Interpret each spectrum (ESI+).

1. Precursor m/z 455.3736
20-100% | 455.3732 [C27H51O5+ (precursor)]	97.1011 [C7H13+]	125.0960	83.0855 [C6H11+]	81.0699 [C6H9+]	95.0854 [C7H11+]	79.0544 [C6H7+]	107.0852 [C8H11+]	85.1012 [C6H13+]	109.1010 [C8H13+]
0-20% | 239.2365 [C16H31O+]	143.1065 [C8H15O2+]	123.1168 [C9H15+]	315.1576	199.1324 [C11H19O3+]	313.2729 [C19H37O3+]	393.3756	112.1318
Result: Tentative composition C27H51O5+. This ion alone may not settle the call. Estimated probability 0.74. Eluted at 7.8 min.

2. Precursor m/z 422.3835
20-100% | 89.0597	195.1225 [C8H19O5+]	133.0858
0-20% | 85.1011 [C6H13+]	177.1110	151.0962 [C6H15O4+]	107.0702 [C4H11O3+]	405.3600
Result: Tentatively 2-[2-[2-(2-pentadecoxyethoxy)ethoxy]ethoxy]ethanol, CCCCCCCCCCCCCCCOCCOCCOCCOCCO or a related isomer (C23H48O5, [M+NH4]+). Class: Organooxygen compounds. Estimated probability 0.51. Eluted at 7.6 min.
Chance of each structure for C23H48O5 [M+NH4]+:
51% 2-[2-[2-(2-pentadecoxyethoxy)ethoxy]ethoxy]ethanol, CCCCCCCCCCCCCCCOCCOCCOCCOCCO
49% none of these

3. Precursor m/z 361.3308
20-100% | 89.0596	151.0963 [C6H15O4+]
0-20% | 85.1011 [C6H13+]	133.0857	107.0700	83.0857
Result: [M+H]+ of C21H44O4; probably 2-[2-(2-pentadecoxyethoxy)ethoxy]ethanol, CCCCCCCCCCCCCCCOCCOCCOCCO or a near isomer. Estimated probability 0.74. Eluted at 7.7 min.
Chance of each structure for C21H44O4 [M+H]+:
74% 2-[2-(2-pentadecoxyethoxy)ethoxy]ethanol, CCCCCCCCCCCCCCCOCCOCCOCCO
26% none of these

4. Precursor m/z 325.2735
20-100% | 121.1011 [C9H13+]	135.1167 [C10H15+]	95.0854 [C7H11+]	81.0700 [C6H9+]	107.0854 [C8H11+]	93.0698 [C7H9+]	279.2317 [C18H31O2+ (loss of C2H6O)]	233.2261 [C17H29+ (loss of C3H8O3)]	153.1272 [C10H17O+]	83.0856 [C6H11+]	109.1011 [C8H13+]	79.0543 [C6H7+]	149.1324 [C11H17+]	261.2210 [C18H29O+ (loss of C2H8O2)]	243.2105 [C18H27+ (loss of C2H10O3)]	97.1012 [C7H13+]	167.1428 [C11H19O+]	123.1166 [C9H15+]
Result: Ion C20H37O3+, likely [M+H]+ of C20H36O3; structure open. Class: Fatty Acyls. Estimated probability 0.99. Eluted at 7.5 min.

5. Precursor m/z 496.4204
20-100% | 89.0597	133.0858
0-20% | 479.3938 [C26H55O7+ (loss of NH3)]	85.1012 [C6H13+]	177.1119	283.1749 [C12H27O7+]	285.2783	97.1011 [C7H13+]	83.0856	87.0441	111.1168	117.0910	239.1483	195.1224
Result: Tentatively 3,6,9,12,15,18-Hexaoxadotriacontan-1-ol, CCCCCCCCCCCCCCOCCOCCOCCOCCOCCOCCO or a related isomer (C26H54O7, [M+NH4]+). Class: Organooxygen compounds. Estimated probability 0.59. Eluted at 7.3 min.
Chance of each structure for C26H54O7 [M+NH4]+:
59% 3,6,9,12,15,18-Hexaoxadotriacontan-1-ol, CCCCCCCCCCCCCCOCCOCCOCCOCCOCCOCCO
41% none of these

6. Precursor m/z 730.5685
20-100% | 89.0597 [C4H9O2+]	133.0858 [C6H13O3+]
0-20% | 85.1012 [C6H13+]	177.1117 [C8H17O4+]	87.0440 [C4H7O2+]	117.0908 [C6H13O2+]	83.0857 [C6H11+]	97.1012 [C7H13+]	111.1167	713.5381	299.2934	131.0703	730.5675 [C37H80NO12+ (precursor)]	343.3210	99.1168	107.0701
Result: Tentatively CCCCCCCCCCCCCCCOCCOCCOCCOCCOCCOCCOCCOCCOCCOCCOCCO or a related isomer (C37H76O12, [M+NH4]+). Estimated probability 0.52. Eluted at 7.5 min.
Chance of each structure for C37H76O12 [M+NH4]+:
41% CCCCCCCCCCCCCCCOCCOCCOCCOCCOCCOCCOCCOCCOCCOCCOCCO
59% none of these

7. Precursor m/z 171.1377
20-100% | 171.1375 [C10H19O2+ (precursor)]
0-20% | 97.1013 [C7H13+ (loss of C3H6O2)]	101.0599 [C5H9O2+ (loss of C5H10)]	89.0711	83.0853 [C6H11+ (loss of C4H8O2)]	125.0962	147.9240	131.0623
Result: Ion C10H19O2+, likely [M+H]+ of C10H18O2; structure open. This scan alone may not settle the call. Estimated probability 0.86. Eluted at 7.4 min.
Chance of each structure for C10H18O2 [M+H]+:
36% 1-hydroxydec-3-en-2-one, CCCCCCC=CC(=O)CO
64% none of these

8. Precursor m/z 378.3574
20-100% | 89.0597	151.0963 [C6H15O4+]	133.0858
0-20% | 85.1013 [C6H13+]	361.3313 [C21H45O4+ (loss of NH3)]	107.0702 [C4H11O3+]
Result: Tentatively 2-[2-(2-pentadecoxyethoxy)ethoxy]ethanol, CCCCCCCCCCCCCCCOCCOCCOCCO or a related isomer (C21H44O4, [M+NH4]+). Class: Organooxygen compounds. Estimated probability 0.66. Eluted at 7.7 min.
Chance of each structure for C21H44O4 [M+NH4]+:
66% 2-[2-(2-pentadecoxyethoxy)ethoxy]ethanol, CCCCCCCCCCCCCCCOCCOCCOCCO
34% none of these

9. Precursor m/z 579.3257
20-100% | 235.0001 [C7H8O7P+]	262.9949 [C8H8O8P+]	180.9895 [C4H6O6P+]	244.9844 [C8H6O7P+]	152.9946 [C3H6O5P+]	162.9789 [C4H4O5P+]	219.0052 [C7H8O6P+]	216.9895 [C7H6O6P+]
0-20% | 145.0047 [C5H6O3P+]	319.0580	191.0102 [C6H8O5P+]	188.9944 [C6H6O5P+]	207.0053 [C6H8O6P+]	237.0523 [C8H14O6P+]	449.1938 [C20H34O9P+]	375.1211	393.1276	134.9837 [C3H4O4P+]
Result: Tentative composition C28H52O10P+. Estimated probability 0.67. Eluted at 7.4 min.

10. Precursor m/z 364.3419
20-100% | 89.0597	151.0964 [C6H15O4+]	133.0858
0-20% | 347.3151 [C20H43O4+ (loss of NH3)]	85.1013 [C6H13+]	107.0701 [C4H11O3+]	97.1011	285.2785
Result: Tentatively 2-[2-(2-tetradecoxyethoxy)ethoxy]ethanol, CCCCCCCCCCCCCCOCCOCCOCCO or a related isomer (C20H42O4, [M+NH4]+). Class: Organooxygen compounds. Estimated probability 0.61. Eluted at 7.3 min.
Chance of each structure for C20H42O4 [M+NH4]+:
61% 2-[2-(2-tetradecoxyethoxy)ethoxy]ethanol, CCCCCCCCCCCCCCOCCOCCOCCO
39% none of these

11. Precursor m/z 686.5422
20-100% | 89.0597 [C4H9O2+]	133.0858 [C6H13O3+]
0-20% | 85.1012 [C6H13+]	177.1118 [C8H17O4+]	117.0910 [C6H13O2+]	87.0441 [C4H7O2+]	669.5133 [C35H73O11+ (loss of NH3)]	97.1012 [C7H13+]	299.2940 [C19H39O2+]	83.0856 [C6H11+]	686.5439 [C35H76NO11+ (precursor)]	111.1169	131.0701
Result: Tentatively CCCCCCCCCCCCCCCOCCOCCOCCOCCOCCOCCOCCOCCOCCOCCO or a related isomer (C35H72O11, [M+NH4]+). Class: Organooxygen compounds. Estimated probability 0.63. Eluted at 7.5 min.
Chance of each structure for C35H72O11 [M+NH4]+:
63% CCCCCCCCCCCCCCCOCCOCCOCCOCCOCCOCCOCCOCCOCCOCCO
37% none of these

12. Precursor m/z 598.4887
20-100% | 89.0597	133.0857
0-20% | 85.1012 [C6H13+]	177.1118	581.4619 [C31H65O9+ (loss of NH3)]	97.1011 [C7H13+]	117.0909 [C6H13O2+]	87.0441 [C4H7O2+]	371.2263 [C16H35O9+]	83.0855 [C6H11+]	299.2940	343.3185	111.1171	221.1386	598.4910 [C31H68NO9+ (precursor)]
Result: Tentatively CCCCCCCCCCCCCCCOCCOCCOCCOCCOCCOCCOCCOCCO or a related isomer (C31H64O9, [M+NH4]+). Class: Organooxygen compounds. Estimated probability 0.68. Eluted at 7.5 min.
Chance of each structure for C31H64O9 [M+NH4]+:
68% CCCCCCCCCCCCCCCOCCOCCOCCOCCOCCOCCOCCOCCO
32% none of these

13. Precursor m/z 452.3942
20-100% | 89.0597	133.0858
0-20% | 85.1012 [C6H13+]	435.3676 [C24H51O6+ (loss of NH3)]	239.1487 [C10H23O6+]	177.1119	83.0856	97.1012	151.0965	285.2787	87.0441	195.1223	99.1167
Result: Tentatively CCCCCCCCCCCCCCOCCOCCOCCOCCOCCO or a related isomer (C24H50O6, [M+NH4]+). Class: Organooxygen compounds. Estimated probability 0.54. Eluted at 7.3 min.
Chance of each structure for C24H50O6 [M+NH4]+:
54% CCCCCCCCCCCCCCOCCOCCOCCOCCOCCO
46% none of these

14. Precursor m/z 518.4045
20-100% | 227.1276 [C12H19O4+]	313.2733 [C19H37O3+]	245.1380 [C12H21O5+]	483.3671 [C28H51O6+ (loss of H2O + NH3)]	189.1119 [C9H17O4+]	125.0960	97.1011 [C7H13+]
0-20% | 83.0856 [C6H11+]	171.1012 [C9H15O3+]	95.0854 [C7H11+]	81.0700 [C6H9+]	107.0853 [C8H11+]	109.1012 [C8H13+]	123.1168 [C9H15+]	85.1012 [C6H13+]	153.0906 [C9H13O2+]	239.2362	143.1068
Result: Tentative composition C28H56NO7+. Eluted at 7.7 min.

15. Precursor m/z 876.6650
20-100% | 89.0596 [C4H9O2+]	133.0856 [C6H13O3+]	85.1012 [C6H13+]
0-20% | 87.0439 [C4H7O2+]	117.0909 [C6H13O2+]	177.1117 [C8H17O4+]	225.2562	690.6087	556.8747	97.1013 [C7H13+]	599.3668	262.0497	105.8517
Result: Tentatively CCCCCCCCCCCCCCCCOCCOCCOCCOCCOCCOCCOCCOCCOCCOCCOCCOCCOCCOCCO or a related isomer (C44H90O15, [M+NH4]+). Class: Organooxygen compounds. Estimated probability 0.52. Eluted at 7.7 min.
Chance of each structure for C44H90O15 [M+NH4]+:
43% CCCCCCCCCCCCCCCCOCCOCCOCCOCCOCCOCCOCCOCCOCCOCCOCCOCCOCCOCCO
57% none of these

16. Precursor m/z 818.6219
20-100% | 89.0597 [C4H9O2+]	133.0858 [C6H13O3+]
0-20% | 85.1011 [C6H13+]	177.1121 [C8H17O4+]	87.0440 [C4H7O2+]	117.0907 [C6H13O2+]	97.1013 [C7H13+]	83.0855 [C6H11+]	111.1163	299.2936	407.9550	81.0701	131.0705	605.9202	242.9830
Result: Tentatively CCCCCCCCCCCCCCCOCCOCCOCCOCCOCCOCCOCCOCCOCCOCCOCCOCCOCCO or a related isomer (C41H84O14, [M+NH4]+). Estimated probability 0.50. Eluted at 7.4 min.
Chance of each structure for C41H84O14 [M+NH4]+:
50% CCCCCCCCCCCCCCCOCCOCCOCCOCCOCCOCCOCCOCCOCCOCCOCCOCCOCCO
50% none of these

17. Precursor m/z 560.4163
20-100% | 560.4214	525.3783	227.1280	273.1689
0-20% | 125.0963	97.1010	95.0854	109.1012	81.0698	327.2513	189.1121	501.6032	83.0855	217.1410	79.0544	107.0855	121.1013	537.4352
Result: Candidate ion formulas, none certain: C30H58NO8+ 0.37. Losses from the precursor: H2O + NH3 to 525.3783. Fragments with one fitting formula: 121.1013 C9H13+, 109.1012 C8H13+, 107.0855 C8H11+, 97.1010 C7H13+, 95.0854 C7H11+, 83.0855 C6H11+, 81.0698 C6H9+, 79.0544 C6H7+. Eluted at 7.4 min.

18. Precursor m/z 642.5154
20-100% | 89.0597 [C4H9O2+]	133.0858 [C6H13O3+]
0-20% | 85.1012 [C6H13+]	177.1119 [C8H17O4+]	625.4875 [C33H69O10+ (loss of NH3)]	97.1014 [C7H13+]	117.0909 [C6H13O2+]	87.0440 [C4H7O2+]	299.2944 [C19H39O2+]	415.2544 [C18H39O10+]	642.5150 [C33H72NO10+ (precursor)]	343.3210 [C21H43O3+]	83.0855	221.1370	111.1168	99.1170	131.0702
Result: Tentatively CCCCCCCCCCCCCCCOCCOCCOCCOCCOCCOCCOCCOCCOCCO or a related isomer (C33H68O10, [M+NH4]+). Class: Organooxygen compounds. Estimated probability 0.52. Eluted at 7.5 min.
Chance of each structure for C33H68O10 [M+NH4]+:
52% CCCCCCCCCCCCCCCOCCOCCOCCOCCOCCOCCOCCOCCOCCO
48% none of these

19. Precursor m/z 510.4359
20-100% | 89.0597	133.0857
0-20% | 85.1012 [C6H13+]	493.4091 [C27H57O7+ (loss of NH3)]	177.1118	283.1747 [C12H27O7+]	97.1012 [C7H13+]	299.2943	83.0856	87.0440	195.1222	111.1167	117.0909	239.1493
Result: Tentatively CCCCCCCCCCCCCCCOCCOCCOCCOCCOCCOCCO or a related isomer (C27H56O7, [M+NH4]+). Class: Organooxygen compounds. Estimated probability 0.51. Eluted at 7.6 min.
Chance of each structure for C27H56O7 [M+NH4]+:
51% CCCCCCCCCCCCCCCOCCOCCOCCOCCOCCOCCO
49% none of these

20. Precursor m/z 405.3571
20-100% | 89.0597	133.0857
0-20% | 195.1223 [C8H19O5+]	85.1012 [C6H13+]	405.3569 [C23H49O5+ (precursor)]	151.0964 [C6H15O4+]	107.0700 [C4H11O3+]	177.1116	97.1012 [C7H13+]	83.0854
Result: Tentatively 2-[2-[2-(2-pentadecoxyethoxy)ethoxy]ethoxy]ethanol, CCCCCCCCCCCCCCCOCCOCCOCCOCCO or a related isomer (C23H48O5, [M+H]+). Class: Organooxygen compounds. Estimated probability 0.70. Eluted at 7.7 min.
Chance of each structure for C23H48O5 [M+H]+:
70% 2-[2-[2-(2-pentadecoxyethoxy)ethoxy]ethoxy]ethanol, CCCCCCCCCCCCCCCOCCOCCOCCOCCO
30% none of these

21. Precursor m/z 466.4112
20-100% | 89.0597	133.0858	239.1488 [C10H23O6+]	85.1012 [C6H13+]
0-20% | 449.3834 [C25H53O6+ (loss of NH3)]	177.1117	117.0908 [C6H13O2+]	141.1634 [C10H21+]	83.0856 [C6H11+]	151.0958	408.3457	81.0698	419.6852	99.1169	213.7665	104.9726
Result: Tentatively CCCCCCCCCCCCCCCOCCOCCOCCOCCOCCO or a related isomer (C25H52O6, [M+NH4]+). Estimated probability 0.52. Eluted at 7.6 min.
Chance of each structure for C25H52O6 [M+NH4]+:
52% CCCCCCCCCCCCCCCOCCOCCOCCOCCOCCO
48% none of these

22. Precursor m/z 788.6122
20-100% | 89.0597 [C4H9O2+]	133.0857 [C6H13O3+]
0-20% | 85.1014 [C6H13+]	177.1116 [C8H17O4+]	87.0441 [C4H7O2+]	83.0857 [C6H11+]	117.0912 [C6H13O2+]	357.3376	788.6072 [C40H86NO13+ (precursor)]	587.2728	97.1015 [C7H13+]	304.1214	254.1036	80.9357	308.9119	97.0346
Result: Tentatively CCCCCCCCCCCCCCCCOCCOCCOCCOCCOCCOCCOCCOCCOCCOCCOCCOCCO or a related isomer (C40H82O13, [M+NH4]+). Estimated probability 0.52. Eluted at 7.8 min.
Chance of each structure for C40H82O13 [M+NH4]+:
38% CCCCCCCCCCCCCCCCOCCOCCOCCOCCOCCOCCOCCOCCOCCOCCOCCOCCO
5% CCCCCCCCC(CCCCCC)COCCOCCOCCOCCOCCOCCOCCOCCOCCOCCOCCOCCO
4% CCCCCCCCCCCCC(CC)COCCOCCOCCOCCOCCOCCOCCOCCOCCOCCOCCOCCO
53% none of these

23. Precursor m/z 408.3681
20-100% | 89.0597	133.0858	195.1225 [C8H19O5+]	391.3416 [C22H47O5+ (loss of NH3)]
0-20% | 85.1012 [C6H13+]	177.1123	151.0963 [C6H15O4+]	107.0702 [C4H11O3+]	83.0855	97.1009
Result: Tentatively 2-[2-[2-(2-tetradecoxyethoxy)ethoxy]ethoxy]ethanol, CCCCCCCCCCCCCCOCCOCCOCCOCCO or a related isomer (C22H46O5, [M+NH4]+). Class: Organooxygen compounds. Estimated probability 0.69. Eluted at 7.3 min.
Chance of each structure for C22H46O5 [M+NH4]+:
69% 2-[2-[2-(2-tetradecoxyethoxy)ethoxy]ethoxy]ethanol, CCCCCCCCCCCCCCOCCOCCOCCOCCO
31% none of these

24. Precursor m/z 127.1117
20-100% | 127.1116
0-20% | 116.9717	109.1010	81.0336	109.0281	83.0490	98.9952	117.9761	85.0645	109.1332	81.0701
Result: Ion C8H15O+, likely [M+H]+ of C8H14O; structure open. Eluted at 7.3 min.

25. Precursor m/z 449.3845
20-100% | 89.0596	133.0858	85.1012 [C6H13+]
0-20% | 239.1494 [C10H23O6+]	177.1122	195.1228 [C8H19O5+]	97.1011	117.0907	81.0695	151.0961	83.0853	107.0700	111.1164	449.3802 [C25H53O6+ (precursor)]	263.7048	430.1175
Result: Tentatively CCCCCCCCCCCCCCCOCCOCCOCCOCCOCCO or a related isomer (C25H52O6, [M+H]+). Class: Organooxygen compounds. Estimated probability 0.55. Eluted at 7.6 min.
Chance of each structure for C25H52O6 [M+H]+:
55% CCCCCCCCCCCCCCCOCCOCCOCCOCCOCCO
45% none of these

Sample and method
Organism listed for the study: Homo sapiens
Acquired on: Q Exactive
Preparation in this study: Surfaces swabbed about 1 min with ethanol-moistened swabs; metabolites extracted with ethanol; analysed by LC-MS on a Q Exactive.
Setting: house
Extract: ethanol
Material: surface swab
Dataset: Homechem LCMS data
